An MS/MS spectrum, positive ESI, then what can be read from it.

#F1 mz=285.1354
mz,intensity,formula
189.0744,100,
188.0709,84,C11H10NO2+
118.0654,55,C8H8N+
119.0690,29,
146.0605,29,C9H8NO+
147.0634,29,
144.0796,25,
206.1009,24,
110.0714,23,C5H8N3+
285.1337,22,C15H17N4O2+ (precursor)
143.0719,16,
205.0983,14,C11H13N2O2+
145.0847,13,
82.0528,9,
132.0824,7,
133.0854,6,
190.0767,6,
91.0550,6,C7H7+
115.0544,6,C9H7+
116.0590,5,
120.0803,5,C8H10N+
131.0692,4,
166.0604,4,C7H8N3O2+
103.0549,4,
159.0918,4,
170.0654,4,
160.0962,4,
117.0618,3,
171.0639,3,
212.1181,3,
130.0663,3,
Assignment: The ion is C15H17N4O2+. Class: Carboxylic acids and derivatives. This scan alone may not settle the call. RT 127 s.

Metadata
MS platform: ESI-qQTOF Impact II
Study design: Streptomyces sp. BRA-346 was grown in four culture media (A1, TSB, TSBY, ISP2) to compare secondary metabolite production. Ethyl acetate extracts were analysed by UPLC-MS/MS, with medium-only controls and DMSO blanks. A1 was grown in two independent batches (C3 and C5).
Run details: medium: TSB; run type: medium control; method: positive mode UPLC-MS/MS; extract: ethyl acetate crude extract
Project: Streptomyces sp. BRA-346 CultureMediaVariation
